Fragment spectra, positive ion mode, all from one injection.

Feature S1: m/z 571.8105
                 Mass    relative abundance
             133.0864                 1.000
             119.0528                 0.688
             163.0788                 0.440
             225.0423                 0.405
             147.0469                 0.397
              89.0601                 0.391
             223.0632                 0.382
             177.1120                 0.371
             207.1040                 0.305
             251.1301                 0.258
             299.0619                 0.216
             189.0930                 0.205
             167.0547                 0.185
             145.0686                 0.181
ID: Fragments with one fitting formula: 89.0601 C4H9O2+. Often a marker: 89.0601 (polyethylene glycol unit); isomers are possible. No formula scored well. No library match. Elutes at 386 s.

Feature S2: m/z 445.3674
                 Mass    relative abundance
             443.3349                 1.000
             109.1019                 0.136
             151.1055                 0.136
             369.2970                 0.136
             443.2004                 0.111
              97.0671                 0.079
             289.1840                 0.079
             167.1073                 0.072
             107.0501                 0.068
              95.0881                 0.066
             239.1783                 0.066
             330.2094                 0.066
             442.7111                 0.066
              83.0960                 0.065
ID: Tentative composition C29H49O3+. Some main peaks are unassigned, so the spectrum may be mixed. Elutes at 389 s.

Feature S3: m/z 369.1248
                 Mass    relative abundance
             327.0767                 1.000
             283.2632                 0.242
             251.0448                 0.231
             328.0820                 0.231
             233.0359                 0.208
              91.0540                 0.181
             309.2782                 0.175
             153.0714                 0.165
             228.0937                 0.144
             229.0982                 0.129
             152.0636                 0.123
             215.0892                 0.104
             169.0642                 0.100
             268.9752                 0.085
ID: Likely formula C21H21O4P ([M+H]+, ion C21H22O4P+). Elutes at 391 s.
Peaks: 91.0540 C7H7+; 169.0642 C12H9O+; 228.0937 C18H12+•; 233.0359 C12H10O3P+ loss of C9H12O; 327.0767 C18H16O4P+ loss of C3H6
Candidates for C21H21O4P [M+H]+, with the chance of each: diphenyl (4-propan-2-ylphenyl) phosphate, CC(C)c1ccc(OP(=O)(Oc2ccccc2)Oc2ccccc2)cc1 (0.30); 2-Isopropylphenyl diphenyl phosphate, CC(C)c1ccccc1OP(=O)(Oc1ccccc1)Oc1ccccc1 (0.19); diphenyl (3-propan-2-ylphenyl) phosphate, CC(C)c1cccc(OP(=O)(Oc2ccccc2)Oc2ccccc2)c1 (0.06); not listed (0.45)

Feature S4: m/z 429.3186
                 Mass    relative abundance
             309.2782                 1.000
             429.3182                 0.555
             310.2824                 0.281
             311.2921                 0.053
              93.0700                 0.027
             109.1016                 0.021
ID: [M+Na]+ of C22H46O6; a weak lead is Laureth-5, CCCCCCCCCCCCOCCOCCOCCOCCOCCO or something close to it. Class: Organooxygen compounds. Another ion of the same compound would help confirm this. Elutes at 397 s.

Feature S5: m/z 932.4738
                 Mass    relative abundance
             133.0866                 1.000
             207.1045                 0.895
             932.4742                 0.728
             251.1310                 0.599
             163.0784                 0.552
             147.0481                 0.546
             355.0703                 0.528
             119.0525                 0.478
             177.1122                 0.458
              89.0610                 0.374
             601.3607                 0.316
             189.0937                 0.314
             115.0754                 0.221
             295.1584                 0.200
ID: No formula scored well. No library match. Elutes at 398 s.

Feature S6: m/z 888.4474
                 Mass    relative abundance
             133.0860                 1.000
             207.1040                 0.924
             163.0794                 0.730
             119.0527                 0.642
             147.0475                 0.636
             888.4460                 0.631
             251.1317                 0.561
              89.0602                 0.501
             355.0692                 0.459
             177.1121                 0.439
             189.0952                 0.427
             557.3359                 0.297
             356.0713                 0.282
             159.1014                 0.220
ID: Fragments with one fitting formula: 89.0602 C4H9O2+. Often a marker: 89.0602 (polyethylene glycol unit); isomers are possible. No formula scored well. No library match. Elutes at 399 s.

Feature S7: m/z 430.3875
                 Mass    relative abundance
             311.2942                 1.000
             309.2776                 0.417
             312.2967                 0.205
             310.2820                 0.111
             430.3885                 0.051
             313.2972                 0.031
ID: [M]+ of C25H52NO4; a weak lead is bis(2-hydroxyethyl)-methyl-(2-octadecanoyloxyethyl)azanium, CCCCCCCCCCCCCCCCCC(=O)OCC[N+](C)(CCO)CCO or something close to it. This scan alone may not settle the call. Elutes at 404 s.
Peaks: 311.2942 C20H39O2+ loss of C5H13NO2; 430.3885 precursor
Candidates, with the chance of each: bis(2-hydroxyethyl)-methyl-(2-octadecanoyloxyethyl)azanium, CCCCCCCCCCCCCCCCCC(=O)OCC[N+](C)(CCO)CCO as [M]+ (0.51); 2-(2-prop-2-enoxyethoxy)ethyl octadecanoate, C=CCOCCOCCOC(=O)CCCCCCCCCCCCCCCCC as [M+NH4]+ (0.03); 2-[2-[2-(methylamino)ethoxy]ethoxy]ethyl octadecanoate, CCCCCCCCCCCCCCCCCC(=O)OCCOCCOCCNC as [M+H]+ (0.03); not listed (0.43)

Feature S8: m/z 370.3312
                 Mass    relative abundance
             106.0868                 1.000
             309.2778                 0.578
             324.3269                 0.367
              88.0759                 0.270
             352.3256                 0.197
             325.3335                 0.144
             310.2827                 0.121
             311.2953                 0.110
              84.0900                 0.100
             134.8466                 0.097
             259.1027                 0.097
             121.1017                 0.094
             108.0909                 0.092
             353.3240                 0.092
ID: Ion formula C22H44NO3+; adduct and structure open. This scan alone may not settle the call. Elutes at 407 s.
Peaks: 88.0759 C4H10NO+; 106.0868 C4H12NO2+; 121.1017 C9H13+; 309.2778 C20H37O2+ loss of C2H7NO; 311.2953 C20H39O2+ loss of C2H5NO; 324.3269 C21H42NO+ loss of CH2O2

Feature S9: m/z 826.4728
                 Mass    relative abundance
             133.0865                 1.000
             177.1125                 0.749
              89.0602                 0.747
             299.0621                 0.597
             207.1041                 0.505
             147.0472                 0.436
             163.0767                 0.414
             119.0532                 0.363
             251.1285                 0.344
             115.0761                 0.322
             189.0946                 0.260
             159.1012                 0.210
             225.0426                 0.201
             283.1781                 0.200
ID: Fragments with one fitting formula: 115.0761 C6H11O2+, 89.0602 C4H9O2+. Often a marker: 89.0602 (polyethylene glycol unit); isomers are possible. No formula scored well. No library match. Elutes at 414 s.

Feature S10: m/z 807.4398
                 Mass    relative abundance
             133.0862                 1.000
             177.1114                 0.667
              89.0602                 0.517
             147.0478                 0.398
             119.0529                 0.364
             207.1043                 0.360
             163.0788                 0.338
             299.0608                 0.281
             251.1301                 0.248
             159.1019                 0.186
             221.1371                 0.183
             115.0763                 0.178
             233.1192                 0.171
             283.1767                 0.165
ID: Fragments with one fitting formula: 115.0763 C6H11O2+, 89.0602 C4H9O2+. Often a marker: 89.0602 (polyethylene glycol unit); isomers are possible. No formula scored well. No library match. Elutes at 414 s.

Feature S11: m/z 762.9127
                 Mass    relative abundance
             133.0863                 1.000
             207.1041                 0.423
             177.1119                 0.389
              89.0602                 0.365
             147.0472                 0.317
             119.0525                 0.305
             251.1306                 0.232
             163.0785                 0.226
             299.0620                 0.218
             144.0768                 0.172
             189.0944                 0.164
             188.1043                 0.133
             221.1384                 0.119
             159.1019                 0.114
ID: Fragments with one fitting formula: 159.1019 C8H15O3+, 89.0602 C4H9O2+. Often a marker: 89.0602 (polyethylene glycol unit); isomers are possible. No formula scored well. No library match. Elutes at 415 s.

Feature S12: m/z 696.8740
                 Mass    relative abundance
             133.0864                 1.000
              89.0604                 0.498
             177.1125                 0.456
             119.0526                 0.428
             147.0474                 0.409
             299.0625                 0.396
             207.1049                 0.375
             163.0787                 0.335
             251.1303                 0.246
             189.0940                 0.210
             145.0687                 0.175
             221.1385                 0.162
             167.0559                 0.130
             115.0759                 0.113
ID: Fragments with one fitting formula: 115.0759 C6H11O2+, 89.0604 C4H9O2+. Often a marker: 89.0604 (polyethylene glycol unit); isomers are possible. No formula scored well. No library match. Elutes at 418 s.

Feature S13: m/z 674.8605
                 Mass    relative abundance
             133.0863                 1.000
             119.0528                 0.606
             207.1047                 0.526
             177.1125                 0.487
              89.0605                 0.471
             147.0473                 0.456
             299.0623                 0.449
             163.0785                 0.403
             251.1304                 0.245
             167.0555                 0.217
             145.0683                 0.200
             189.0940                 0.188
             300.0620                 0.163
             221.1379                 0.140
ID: Fragments with one fitting formula: 89.0605 C4H9O2+. Often a marker: 89.0605 (polyethylene glycol unit); isomers are possible. No formula scored well. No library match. Elutes at 419 s.

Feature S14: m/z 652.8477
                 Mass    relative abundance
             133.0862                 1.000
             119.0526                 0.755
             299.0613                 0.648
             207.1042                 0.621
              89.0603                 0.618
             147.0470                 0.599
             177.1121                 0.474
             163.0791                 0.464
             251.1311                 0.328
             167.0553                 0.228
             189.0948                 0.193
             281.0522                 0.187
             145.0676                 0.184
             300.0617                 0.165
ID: Fragments with one fitting formula: 89.0603 C4H9O2+. Often a marker: 89.0603 (polyethylene glycol unit); isomers are possible. No formula scored well. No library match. Elutes at 420 s.

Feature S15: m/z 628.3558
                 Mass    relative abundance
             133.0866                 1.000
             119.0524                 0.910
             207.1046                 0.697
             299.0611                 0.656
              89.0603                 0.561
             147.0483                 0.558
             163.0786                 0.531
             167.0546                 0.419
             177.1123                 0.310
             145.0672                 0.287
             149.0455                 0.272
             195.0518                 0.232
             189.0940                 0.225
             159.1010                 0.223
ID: Fragments with one fitting formula: 89.0603 C4H9O2+. Often a marker: 89.0603 (polyethylene glycol unit); isomers are possible. No formula scored well. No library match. Elutes at 422 s.

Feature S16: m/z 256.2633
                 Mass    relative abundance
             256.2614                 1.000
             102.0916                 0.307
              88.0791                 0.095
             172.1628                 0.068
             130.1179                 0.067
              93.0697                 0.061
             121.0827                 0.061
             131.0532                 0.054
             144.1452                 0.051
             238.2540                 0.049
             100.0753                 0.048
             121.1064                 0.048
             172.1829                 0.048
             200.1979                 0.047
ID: Precursor loses H2O to 238.2540. No formula scored well. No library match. Elutes at 423 s.

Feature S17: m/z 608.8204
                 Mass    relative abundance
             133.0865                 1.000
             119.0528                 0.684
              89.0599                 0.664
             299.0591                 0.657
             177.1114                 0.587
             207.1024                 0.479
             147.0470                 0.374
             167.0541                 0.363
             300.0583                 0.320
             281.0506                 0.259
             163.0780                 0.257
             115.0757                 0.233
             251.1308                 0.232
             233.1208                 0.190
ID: Fragments with one fitting formula: 115.0757 C6H11O2+, 89.0599 C4H9O2+. Often a marker: 89.0599 (polyethylene glycol unit); isomers are possible. No formula scored well. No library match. Elutes at 423 s.

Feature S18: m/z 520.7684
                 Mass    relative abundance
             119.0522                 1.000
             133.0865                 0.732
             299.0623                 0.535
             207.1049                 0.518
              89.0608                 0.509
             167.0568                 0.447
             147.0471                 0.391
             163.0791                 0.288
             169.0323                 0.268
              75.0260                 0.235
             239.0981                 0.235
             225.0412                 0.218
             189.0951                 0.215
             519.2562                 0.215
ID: Fragments with one fitting formula: 89.0608 C4H9O2+. Often a marker: 89.0608 (polyethylene glycol unit); isomers are possible. No formula scored well. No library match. Elutes at 427 s.

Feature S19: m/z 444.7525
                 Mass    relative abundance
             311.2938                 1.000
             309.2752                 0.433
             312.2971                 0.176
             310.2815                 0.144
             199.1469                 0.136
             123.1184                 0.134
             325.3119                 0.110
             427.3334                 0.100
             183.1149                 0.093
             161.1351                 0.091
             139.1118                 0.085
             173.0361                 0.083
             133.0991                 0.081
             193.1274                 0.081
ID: No formula scored well. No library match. Elutes at 430 s.

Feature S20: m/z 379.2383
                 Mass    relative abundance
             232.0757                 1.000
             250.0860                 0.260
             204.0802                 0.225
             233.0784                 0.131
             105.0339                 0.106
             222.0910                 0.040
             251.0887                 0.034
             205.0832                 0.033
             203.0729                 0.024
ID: Tentatively Octocrylene, CCCCC(CC)COC(=O)C(C#N)=C(c1ccccc1)c1ccccc1 (C24H27NO2, [M+NH4]+). Some main peaks are unassigned, so the spectrum may be mixed. Elutes at 434 s.

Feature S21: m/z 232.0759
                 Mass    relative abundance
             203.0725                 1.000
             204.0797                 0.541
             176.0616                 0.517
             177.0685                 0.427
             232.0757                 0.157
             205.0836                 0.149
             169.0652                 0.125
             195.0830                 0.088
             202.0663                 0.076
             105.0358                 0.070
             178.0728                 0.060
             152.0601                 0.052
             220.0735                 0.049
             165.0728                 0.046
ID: Tentative composition C16H10NO+. Possibly formed in the source. Elutes at 434 s.
Peaks: 176.0616 C14H8+•; 202.0663 C15H8N+ loss of CH2O; 203.0725 C15H9N+•; 204.0797 C15H10N+ loss of CO; 232.0757 precursor

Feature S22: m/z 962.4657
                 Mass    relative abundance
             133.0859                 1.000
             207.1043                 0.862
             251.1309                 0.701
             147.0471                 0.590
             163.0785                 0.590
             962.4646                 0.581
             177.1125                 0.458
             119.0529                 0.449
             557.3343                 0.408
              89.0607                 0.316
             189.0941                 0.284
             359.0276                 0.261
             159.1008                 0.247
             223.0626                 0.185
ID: Fragments with one fitting formula: 89.0607 C4H9O2+. Often a marker: 89.0607 (polyethylene glycol unit); isomers are possible. No formula scored well. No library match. Elutes at 435 s.

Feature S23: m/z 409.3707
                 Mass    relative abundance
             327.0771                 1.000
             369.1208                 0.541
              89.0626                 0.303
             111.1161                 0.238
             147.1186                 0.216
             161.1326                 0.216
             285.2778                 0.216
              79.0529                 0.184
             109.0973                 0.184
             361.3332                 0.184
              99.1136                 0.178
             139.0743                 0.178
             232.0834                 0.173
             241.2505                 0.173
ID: Fragments with one fitting formula: 161.1326 C12H17+, 111.1161 C8H15+. No formula scored well. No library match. Elutes at 437 s.

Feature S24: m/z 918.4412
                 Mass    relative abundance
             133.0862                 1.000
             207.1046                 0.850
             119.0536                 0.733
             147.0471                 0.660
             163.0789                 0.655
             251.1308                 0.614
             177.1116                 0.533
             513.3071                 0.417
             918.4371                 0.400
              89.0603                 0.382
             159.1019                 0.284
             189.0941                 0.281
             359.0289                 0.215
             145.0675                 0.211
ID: Fragments with one fitting formula: 159.1019 C8H15O3+, 89.0603 C4H9O2+. Often a marker: 89.0603 (polyethylene glycol unit); isomers are possible. No formula scored well. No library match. Elutes at 437 s.

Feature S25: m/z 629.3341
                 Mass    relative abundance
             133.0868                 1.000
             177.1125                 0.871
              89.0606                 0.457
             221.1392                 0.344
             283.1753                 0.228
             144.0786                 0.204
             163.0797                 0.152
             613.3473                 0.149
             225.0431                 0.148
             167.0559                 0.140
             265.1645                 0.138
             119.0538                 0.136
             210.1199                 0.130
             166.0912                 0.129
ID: Fragments with one fitting formula: 89.0606 C4H9O2+. Often a marker: 89.0606 (polyethylene glycol unit); isomers are possible. No formula scored well. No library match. Elutes at 442 s.

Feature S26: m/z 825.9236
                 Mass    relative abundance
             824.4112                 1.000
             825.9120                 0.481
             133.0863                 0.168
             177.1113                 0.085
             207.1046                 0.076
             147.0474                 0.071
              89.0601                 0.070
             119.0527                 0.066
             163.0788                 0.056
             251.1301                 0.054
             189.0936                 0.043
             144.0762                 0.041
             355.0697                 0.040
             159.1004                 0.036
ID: Fragments with one fitting formula: 89.0601 C4H9O2+. No formula scored well. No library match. Elutes at 446 s.

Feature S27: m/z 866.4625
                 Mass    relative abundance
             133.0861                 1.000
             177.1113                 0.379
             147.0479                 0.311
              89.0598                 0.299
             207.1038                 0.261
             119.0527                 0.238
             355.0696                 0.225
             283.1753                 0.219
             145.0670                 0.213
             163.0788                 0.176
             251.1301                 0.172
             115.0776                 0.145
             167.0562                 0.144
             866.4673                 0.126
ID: Fragments with one fitting formula: 89.0598 C4H9O2+. Often a marker: 89.0598 (polyethylene glycol unit); isomers are possible. No formula scored well. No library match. Elutes at 447 s.

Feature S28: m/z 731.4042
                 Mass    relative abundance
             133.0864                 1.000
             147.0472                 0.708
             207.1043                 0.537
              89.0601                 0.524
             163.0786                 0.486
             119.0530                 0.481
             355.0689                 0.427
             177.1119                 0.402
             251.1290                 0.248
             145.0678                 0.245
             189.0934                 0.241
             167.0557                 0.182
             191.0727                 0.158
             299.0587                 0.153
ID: Fragments with one fitting formula: 89.0601 C4H9O2+. Often a marker: 89.0601 (polyethylene glycol unit); isomers are possible. No formula scored well. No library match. Elutes at 454 s.

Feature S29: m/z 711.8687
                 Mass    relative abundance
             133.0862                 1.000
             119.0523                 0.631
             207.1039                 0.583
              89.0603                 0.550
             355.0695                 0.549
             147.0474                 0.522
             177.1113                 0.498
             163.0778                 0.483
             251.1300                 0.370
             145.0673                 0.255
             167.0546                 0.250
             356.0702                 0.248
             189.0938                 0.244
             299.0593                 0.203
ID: Fragments with one fitting formula: 89.0603 C4H9O2+. Often a marker: 89.0603 (polyethylene glycol unit); isomers are possible. No formula scored well. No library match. Elutes at 455 s.

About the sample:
Source: Homo sapiens
Mass spectrometer: maXis
Treatment: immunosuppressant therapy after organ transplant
Material: hand skin swab
Method: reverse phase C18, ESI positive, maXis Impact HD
Clinical group: transplant recipients, chronic illness
Extract: methanol 100%
Side: Left
Time: clinic visit
Dataset: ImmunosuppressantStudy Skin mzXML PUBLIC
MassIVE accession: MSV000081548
